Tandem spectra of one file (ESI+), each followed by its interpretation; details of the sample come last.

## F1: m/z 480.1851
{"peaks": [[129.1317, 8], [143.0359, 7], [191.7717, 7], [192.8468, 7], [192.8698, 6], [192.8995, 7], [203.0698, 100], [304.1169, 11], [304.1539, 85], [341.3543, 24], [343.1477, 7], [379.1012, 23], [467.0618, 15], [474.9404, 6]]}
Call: Neutral losses: C6H8O6 to 304.1539. Tentative formulas, best first: C23H30NO10+, score 0.37. Elutes at 5.6 min.

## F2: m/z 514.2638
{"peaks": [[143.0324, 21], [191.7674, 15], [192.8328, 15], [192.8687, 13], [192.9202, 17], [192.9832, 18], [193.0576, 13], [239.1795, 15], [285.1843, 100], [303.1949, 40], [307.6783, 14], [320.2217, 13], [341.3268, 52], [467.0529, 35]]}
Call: Best ion formula, uncertain: C25H40NO10+. Some main peaks are unassigned, so the spectrum may be mixed. Elutes at 5.8 min.

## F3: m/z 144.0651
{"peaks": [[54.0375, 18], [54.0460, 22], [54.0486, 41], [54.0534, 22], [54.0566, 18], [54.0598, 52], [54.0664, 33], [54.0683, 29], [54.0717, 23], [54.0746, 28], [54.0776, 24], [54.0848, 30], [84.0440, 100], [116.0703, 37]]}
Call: Best ion formula, uncertain: C6H10NO3+. Some main peaks are unassigned, so the spectrum may be mixed. Elutes at 5.8 min.

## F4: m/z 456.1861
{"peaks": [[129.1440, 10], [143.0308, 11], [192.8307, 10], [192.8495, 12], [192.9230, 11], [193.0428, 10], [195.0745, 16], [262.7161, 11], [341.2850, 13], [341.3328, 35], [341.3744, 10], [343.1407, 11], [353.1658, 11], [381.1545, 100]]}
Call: Neutral losses: C2H5NO2 to 381.1545. Elutes at 5.8 min.

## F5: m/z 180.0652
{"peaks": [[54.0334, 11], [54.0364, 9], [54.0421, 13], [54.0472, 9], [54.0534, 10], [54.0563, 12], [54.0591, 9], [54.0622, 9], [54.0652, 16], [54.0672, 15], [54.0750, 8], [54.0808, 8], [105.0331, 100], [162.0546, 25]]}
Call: Tentatively Hippuric acid, O=C(O)CNC(=O)c1ccccc1 or a related isomer (C9H9NO3, [M+H]+). Class: Benzene and substituted derivatives. Confidence 0.66. Elutes at 6.0 min.
Ranked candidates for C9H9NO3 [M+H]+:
- Hippuric acid, O=C(O)CNC(=O)c1ccccc1, p=0.38
- none of these, p=0.62
Peak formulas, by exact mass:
- m/z 54.0334 C3H4N+
- m/z 105.0331 C7H5O+
- m/z 162.0546 C9H8NO2+

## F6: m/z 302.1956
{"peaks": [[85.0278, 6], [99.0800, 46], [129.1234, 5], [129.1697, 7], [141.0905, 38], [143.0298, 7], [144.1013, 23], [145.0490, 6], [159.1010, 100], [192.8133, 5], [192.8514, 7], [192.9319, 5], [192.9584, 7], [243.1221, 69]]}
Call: Tentatively the lipid CAR 8:1;O (C15H27NO5, [M+H]+). Confidence 0.54. Elutes at 6.0 min.
Peak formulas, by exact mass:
- m/z 85.0278 C4H5O2+
- m/z 99.0800 C6H11O+
- m/z 141.0905 C8H13O2+
- m/z 144.1013 C7H14NO2+
- m/z 145.0490 C6H9O4+
- m/z 159.1010 C8H15O3+
- m/z 243.1221 C12H19O5+

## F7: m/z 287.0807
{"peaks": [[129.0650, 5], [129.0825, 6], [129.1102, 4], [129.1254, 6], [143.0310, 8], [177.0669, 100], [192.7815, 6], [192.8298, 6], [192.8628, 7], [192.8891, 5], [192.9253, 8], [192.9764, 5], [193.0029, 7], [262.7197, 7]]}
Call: Best ion formula, uncertain: C9H21O6P2+. Confidence 0.64. Elutes at 6.1 min.
Ranked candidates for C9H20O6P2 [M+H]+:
- CCC1(COP(C)(=O)OC)COP(C)(=O)OC1, p=0.38
- none of these, p=0.62
Peak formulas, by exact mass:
- m/z 177.0669 C7H14O3P+
- m/z 193.0029 C2H11O6P2+

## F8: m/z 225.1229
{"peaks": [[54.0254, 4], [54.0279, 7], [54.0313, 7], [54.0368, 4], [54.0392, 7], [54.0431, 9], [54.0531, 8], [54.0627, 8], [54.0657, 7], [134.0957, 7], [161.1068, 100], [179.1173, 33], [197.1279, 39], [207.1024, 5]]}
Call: Ion C11H17N2O3+, likely [M+H]+ of C11H16N2O3; structure open. This scan alone may not settle the call. Confidence 0.79. Elutes at 6.2 min.
Peak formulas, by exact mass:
- m/z 134.0957 C9H12N+
- m/z 161.1068 C10H13N2+
- m/z 179.1173 C10H15N2O+
- m/z 197.1279 C10H17N2O2+

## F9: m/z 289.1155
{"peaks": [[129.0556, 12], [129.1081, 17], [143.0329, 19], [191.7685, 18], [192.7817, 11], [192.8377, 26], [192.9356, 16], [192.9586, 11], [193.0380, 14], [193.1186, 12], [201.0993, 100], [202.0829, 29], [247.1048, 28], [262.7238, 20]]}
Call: Best ion formula, uncertain: C13H18N2NaO4+. Elutes at 6.2 min.

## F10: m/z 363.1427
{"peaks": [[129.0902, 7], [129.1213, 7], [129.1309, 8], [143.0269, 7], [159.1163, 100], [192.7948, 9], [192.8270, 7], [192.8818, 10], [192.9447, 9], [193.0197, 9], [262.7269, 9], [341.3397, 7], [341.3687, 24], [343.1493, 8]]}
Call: Best ion formula, uncertain: C19H23O7+. This scan alone may not settle the call. Confidence 0.76. Elutes at 6.3 min.
Peak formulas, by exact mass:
- m/z 129.0902 C7H13O2+
- m/z 159.1163 C12H15+

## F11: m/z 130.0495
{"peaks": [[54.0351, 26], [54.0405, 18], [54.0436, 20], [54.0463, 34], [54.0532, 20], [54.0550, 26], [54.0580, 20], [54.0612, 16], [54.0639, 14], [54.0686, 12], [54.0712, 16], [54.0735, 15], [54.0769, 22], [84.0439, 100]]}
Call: Ion C5H8NO3+, likely [M+H]+ of C5H7NO3; structure open. Some main peaks are unassigned, so the spectrum may be mixed. Elutes at 6.3 min.

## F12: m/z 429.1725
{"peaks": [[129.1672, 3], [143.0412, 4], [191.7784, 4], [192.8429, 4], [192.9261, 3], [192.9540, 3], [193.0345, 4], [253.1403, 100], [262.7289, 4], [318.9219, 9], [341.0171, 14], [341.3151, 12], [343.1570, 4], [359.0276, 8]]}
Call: Ion C18H30NaO10+, likely [M+Na]+ of C18H30O10; structure open. This ion alone may not settle the call. Confidence 0.86. Elutes at 6.5 min.
Peak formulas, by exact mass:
- m/z 253.1403 C12H22NaO4+

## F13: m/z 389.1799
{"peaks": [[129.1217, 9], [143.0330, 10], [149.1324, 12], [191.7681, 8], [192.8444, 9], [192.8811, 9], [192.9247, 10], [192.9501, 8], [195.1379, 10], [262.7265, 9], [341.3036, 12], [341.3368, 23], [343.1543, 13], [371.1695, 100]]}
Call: Best ion formula, uncertain: C18H29O9+. This ion alone may not settle the call. Confidence 0.63. Elutes at 6.5 min.
Peak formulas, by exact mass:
- m/z 149.1324 C11H17+
- m/z 195.1379 C12H19O2+
- m/z 371.1695 C18H27O8+

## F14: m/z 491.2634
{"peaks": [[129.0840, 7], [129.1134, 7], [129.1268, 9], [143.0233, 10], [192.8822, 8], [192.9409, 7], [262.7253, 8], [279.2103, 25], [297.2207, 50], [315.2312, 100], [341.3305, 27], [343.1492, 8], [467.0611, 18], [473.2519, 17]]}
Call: Ion C27H39O8+, likely [M+H]+ of C27H38O8; structure open. Confidence 0.78. Elutes at 6.5 min.
Peak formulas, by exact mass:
- m/z 129.1268 C8H17O+
- m/z 279.2103 C21H27+
- m/z 297.2207 C21H29O+
- m/z 315.2312 C21H31O2+
- m/z 473.2519 C27H37O7+

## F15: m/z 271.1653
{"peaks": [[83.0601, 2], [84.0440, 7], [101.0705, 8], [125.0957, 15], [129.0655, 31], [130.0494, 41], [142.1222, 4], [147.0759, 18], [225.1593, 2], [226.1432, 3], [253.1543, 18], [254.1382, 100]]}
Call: Probably FA 8:1 amide of glutamine, C13H22N2O4, as [M+H]+. Confidence 0.73. Elutes at 6.5 min.
Peak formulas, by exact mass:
- m/z 84.0440 C4H6NO+
- m/z 101.0705 C4H9N2O+
- m/z 125.0957 C8H13O+
- m/z 129.0655 C5H9N2O2+
- m/z 130.0494 C5H8NO3+
- m/z 147.0759 C5H11N2O3+
- m/z 253.1543 C13H21N2O3+
- m/z 254.1382 C13H20NO4+

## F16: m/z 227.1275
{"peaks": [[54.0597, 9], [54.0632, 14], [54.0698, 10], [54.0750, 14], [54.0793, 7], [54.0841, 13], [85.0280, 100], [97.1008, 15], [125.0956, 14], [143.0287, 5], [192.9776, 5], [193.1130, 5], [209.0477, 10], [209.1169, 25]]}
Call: Ion C12H19O4+, likely [M+H]+ of C12H18O4; structure open. Confidence 0.81. Elutes at 6.6 min.
Peak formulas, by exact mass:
- m/z 85.0280 C4H5O2+
- m/z 97.1008 C7H13+
- m/z 125.0956 C8H13O+
- m/z 209.1169 C12H17O3+

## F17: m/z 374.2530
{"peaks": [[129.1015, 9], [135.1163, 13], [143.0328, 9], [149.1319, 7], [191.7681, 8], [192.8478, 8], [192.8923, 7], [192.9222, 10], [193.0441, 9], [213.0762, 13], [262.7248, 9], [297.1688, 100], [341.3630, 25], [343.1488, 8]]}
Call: Best ion formula, uncertain: C19H36NO6+. Confidence 0.59. Elutes at 6.6 min.
Peak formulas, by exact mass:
- m/z 135.1163 C10H15+
- m/z 149.1319 C11H17+
- m/z 297.1688 C16H25O5+

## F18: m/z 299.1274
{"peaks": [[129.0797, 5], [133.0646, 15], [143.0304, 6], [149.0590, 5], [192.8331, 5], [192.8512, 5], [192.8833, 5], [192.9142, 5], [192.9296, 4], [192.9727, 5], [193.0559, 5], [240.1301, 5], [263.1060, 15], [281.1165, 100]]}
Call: Ion C18H19O4+, likely [M+H]+ of C18H18O4; structure open. This scan alone may not settle the call. Confidence 0.79. Elutes at 6.8 min.
Ranked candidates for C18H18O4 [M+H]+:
- Enterolactone, O=C1OCC(Cc2cccc(O)c2)C1Cc1cccc(O)c1, p=0.17
- none of these, p=0.83
Peak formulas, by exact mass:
- m/z 133.0646 C9H9O+
- m/z 149.0590 C9H9O2+
- m/z 263.1060 C18H15O2+
- m/z 281.1165 C18H17O3+

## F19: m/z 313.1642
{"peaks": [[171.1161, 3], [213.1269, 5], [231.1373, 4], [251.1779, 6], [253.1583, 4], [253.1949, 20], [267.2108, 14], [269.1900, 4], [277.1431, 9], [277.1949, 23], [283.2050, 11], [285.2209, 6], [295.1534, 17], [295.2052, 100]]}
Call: Composition C16H25O6+; not identified further. This scan alone may not settle the call. Some main peaks are unassigned, so the spectrum may be mixed. Elutes at 6.8 min.

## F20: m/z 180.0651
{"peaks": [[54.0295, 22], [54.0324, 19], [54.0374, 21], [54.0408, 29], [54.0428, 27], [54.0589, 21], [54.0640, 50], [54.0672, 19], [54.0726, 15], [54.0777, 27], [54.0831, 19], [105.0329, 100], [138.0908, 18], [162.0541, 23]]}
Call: Composition C9H10NO3+; not identified further. This scan alone may not settle the call. Some main peaks are unassigned, so the spectrum may be mixed. Elutes at 6.9 min.

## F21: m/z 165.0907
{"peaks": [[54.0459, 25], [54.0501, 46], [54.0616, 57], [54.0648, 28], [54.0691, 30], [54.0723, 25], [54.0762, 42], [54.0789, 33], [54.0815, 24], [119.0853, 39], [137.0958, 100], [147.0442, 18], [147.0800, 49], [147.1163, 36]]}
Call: Ion C10H13O2+, likely [M+H]+ of C10H12O2; structure open. Some main peaks are unassigned, so the spectrum may be mixed. Elutes at 7.0 min.

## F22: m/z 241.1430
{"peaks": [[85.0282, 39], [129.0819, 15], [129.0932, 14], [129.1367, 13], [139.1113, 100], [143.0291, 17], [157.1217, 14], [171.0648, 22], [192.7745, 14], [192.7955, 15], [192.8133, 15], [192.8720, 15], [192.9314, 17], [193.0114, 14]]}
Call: Best ion formula, uncertain: C13H21O4+. This scan alone may not settle the call. Some main peaks are unassigned, so the spectrum may be mixed. Elutes at 7.1 min.

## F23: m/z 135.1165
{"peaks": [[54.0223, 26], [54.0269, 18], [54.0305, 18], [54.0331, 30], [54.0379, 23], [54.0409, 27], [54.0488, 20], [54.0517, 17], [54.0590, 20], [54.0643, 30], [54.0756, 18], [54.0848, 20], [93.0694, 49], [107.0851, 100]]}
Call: Composition C10H15+; not identified further. Some main peaks are unassigned, so the spectrum may be mixed. Elutes at 7.1 min.

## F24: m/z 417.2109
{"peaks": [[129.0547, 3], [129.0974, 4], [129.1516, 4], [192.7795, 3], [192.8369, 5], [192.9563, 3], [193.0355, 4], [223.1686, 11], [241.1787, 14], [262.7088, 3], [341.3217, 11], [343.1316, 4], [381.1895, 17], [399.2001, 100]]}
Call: Best ion formula, uncertain: C20H33O9+. This ion alone may not settle the call. Confidence 0.53. Elutes at 7.2 min.
Peak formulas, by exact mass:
- m/z 223.1686 C14H23O2+
- m/z 241.1787 C14H25O3+
- m/z 381.1895 C20H29O7+
- m/z 399.2001 C20H31O8+

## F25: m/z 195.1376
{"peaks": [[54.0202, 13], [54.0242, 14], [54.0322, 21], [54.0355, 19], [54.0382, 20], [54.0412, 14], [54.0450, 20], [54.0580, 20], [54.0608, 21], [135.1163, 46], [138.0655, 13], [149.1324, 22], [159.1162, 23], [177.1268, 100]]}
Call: Ion C12H19O2+, likely [M+H]+ of C12H18O2; structure open. Some main peaks are unassigned, so the spectrum may be mixed. Elutes at 7.3 min.

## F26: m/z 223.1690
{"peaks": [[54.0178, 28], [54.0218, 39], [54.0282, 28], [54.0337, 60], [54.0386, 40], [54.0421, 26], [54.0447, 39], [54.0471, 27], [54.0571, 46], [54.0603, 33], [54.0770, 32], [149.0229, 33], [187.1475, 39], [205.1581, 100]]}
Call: Best ion formula, uncertain: C14H23O2+. Some main peaks are unassigned, so the spectrum may be mixed. Elutes at 7.4 min.

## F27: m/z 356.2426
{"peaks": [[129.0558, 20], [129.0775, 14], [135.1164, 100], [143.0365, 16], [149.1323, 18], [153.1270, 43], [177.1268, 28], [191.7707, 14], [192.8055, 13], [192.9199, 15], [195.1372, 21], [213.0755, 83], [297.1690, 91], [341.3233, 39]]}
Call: Ion C19H34NO5+, likely [M+H]+ of C19H33NO5; structure open. Confidence 0.78. Elutes at 7.6 min.
Peak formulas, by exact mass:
- m/z 135.1164 C10H15+
- m/z 149.1323 C11H17+
- m/z 153.1270 C10H17O+
- m/z 177.1268 C12H17O+
- m/z 195.1372 C12H19O2+
- m/z 213.0755 C10H13O5+
- m/z 297.1690 C16H25O5+

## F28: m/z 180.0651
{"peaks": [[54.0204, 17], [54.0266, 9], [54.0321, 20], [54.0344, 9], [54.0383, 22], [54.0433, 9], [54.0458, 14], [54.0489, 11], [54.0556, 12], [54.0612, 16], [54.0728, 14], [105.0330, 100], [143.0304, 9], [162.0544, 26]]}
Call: Tentatively Hippuric acid, O=C(O)CNC(=O)c1ccccc1 or a related isomer (C9H9NO3, [M+H]+). Confidence 0.67. Elutes at 7.6 min.
Ranked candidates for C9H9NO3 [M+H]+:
- Hippuric acid, O=C(O)CNC(=O)c1ccccc1, p=0.30
- none of these, p=0.70
Peak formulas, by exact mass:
- m/z 54.0344 C3H4N+
- m/z 105.0330 C7H5O+
- m/z 162.0544 C9H8NO2+

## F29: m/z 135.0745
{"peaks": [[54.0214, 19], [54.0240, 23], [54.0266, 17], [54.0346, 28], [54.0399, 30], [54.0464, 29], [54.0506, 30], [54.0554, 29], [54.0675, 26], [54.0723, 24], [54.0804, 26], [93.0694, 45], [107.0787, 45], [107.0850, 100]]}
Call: Neutral losses: CO to 107.0787. Elutes at 7.9 min.

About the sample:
Sample origin: Homo sapiens
MS platform: LTQ Orbitrap
Sample: material: urine; time: 48 h; method: positive ionization, DDA, LTQ Orbitrap; treatment: bilberry (Vaccinium myrtillus) supplement
Data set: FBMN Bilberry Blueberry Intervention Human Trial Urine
